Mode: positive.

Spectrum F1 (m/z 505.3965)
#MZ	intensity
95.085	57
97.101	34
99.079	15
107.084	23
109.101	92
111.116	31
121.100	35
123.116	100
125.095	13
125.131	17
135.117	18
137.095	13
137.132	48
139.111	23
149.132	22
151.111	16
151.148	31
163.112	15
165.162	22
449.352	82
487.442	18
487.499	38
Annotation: Small ions: 163.112 C11H15O+, 151.148 C11H19+, 149.132 C11H17+, 139.111 C9H15O+, 137.132 C10H17+, 135.117 C10H15+, 125.131 C9H17+, 123.116 C9H15+, 121.100 C9H13+, 111.116 C8H15+, 109.101 C8H13+, 107.084 C8H11+, 97.101 C7H13+, 95.085 C7H11+. RT 54.9 min.

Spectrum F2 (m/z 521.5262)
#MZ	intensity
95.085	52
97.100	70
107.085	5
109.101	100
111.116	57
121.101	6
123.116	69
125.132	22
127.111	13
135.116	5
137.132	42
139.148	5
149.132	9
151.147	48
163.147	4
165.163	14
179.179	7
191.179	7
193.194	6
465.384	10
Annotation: Small ions: 165.163 C12H21+, 151.147 C11H19+, 149.132 C11H17+, 139.148 C10H19+, 137.132 C10H17+, 135.116 C10H15+, 125.132 C9H17+, 123.116 C9H15+, 121.101 C9H13+, 111.116 C8H15+, 109.101 C8H13+, 97.100 C7H13+, 95.085 C7H11+. RT 55.2 min.

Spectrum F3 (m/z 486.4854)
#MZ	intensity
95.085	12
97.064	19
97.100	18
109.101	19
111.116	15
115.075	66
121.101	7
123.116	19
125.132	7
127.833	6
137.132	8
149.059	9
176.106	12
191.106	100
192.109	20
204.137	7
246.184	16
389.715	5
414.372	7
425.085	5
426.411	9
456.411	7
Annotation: Small ions: 137.132 C10H17+, 125.132 C9H17+, 123.116 C9H15+, 121.101 C9H13+, 111.116 C8H15+, 109.101 C8H13+, 97.100 C7H13+, 95.085 C7H11+. RT 55.3 min.

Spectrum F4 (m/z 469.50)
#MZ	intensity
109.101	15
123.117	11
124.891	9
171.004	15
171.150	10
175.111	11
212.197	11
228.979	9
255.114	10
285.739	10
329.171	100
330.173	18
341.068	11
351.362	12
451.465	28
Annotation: Small ions: 123.117 C9H15+, 109.101 C8H13+. RT 55.4 min.

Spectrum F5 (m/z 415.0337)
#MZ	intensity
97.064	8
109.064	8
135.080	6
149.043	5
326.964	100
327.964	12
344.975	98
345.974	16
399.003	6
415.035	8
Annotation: Likely inorganic or metal-containing ion. Confidence 0.80. RT 55.6 min.

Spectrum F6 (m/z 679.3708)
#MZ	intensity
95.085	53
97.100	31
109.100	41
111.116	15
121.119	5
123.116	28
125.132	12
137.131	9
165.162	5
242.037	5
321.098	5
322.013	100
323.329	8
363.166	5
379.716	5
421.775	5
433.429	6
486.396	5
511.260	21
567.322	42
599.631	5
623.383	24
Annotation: Small ions: 137.131 C10H17+, 125.132 C9H17+, 123.116 C9H15+, 111.116 C8H15+, 109.100 C8H13+, 97.100 C7H13+, 95.085 C7H11+. RT 55.6 min.

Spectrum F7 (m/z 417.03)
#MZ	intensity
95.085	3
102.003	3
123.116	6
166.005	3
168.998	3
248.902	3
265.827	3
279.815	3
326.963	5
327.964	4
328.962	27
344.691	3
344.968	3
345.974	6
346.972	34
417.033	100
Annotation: Likely inorganic or metal-containing ion. Confidence 0.80. RT 55.8 min.

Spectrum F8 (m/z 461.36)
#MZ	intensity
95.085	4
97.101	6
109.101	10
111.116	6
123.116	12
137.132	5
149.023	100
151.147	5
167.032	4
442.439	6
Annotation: Small ions: 123.116 C9H15+, 111.116 C8H15+, 109.101 C8H13+, 97.101 C7H13+. RT 56.0 min.

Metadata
Organism: Homo sapiens
Mass spectrometer: LTQ Orbitrap Velos
Material: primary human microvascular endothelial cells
Time: 48 h
Extract: MPLEx chloroform phase (lipids)
Method: lipidomics, positive mode, HSS T3 column, LTQ Orbitrap Velos
Treatment: icMERS-CoV infection
Dataset: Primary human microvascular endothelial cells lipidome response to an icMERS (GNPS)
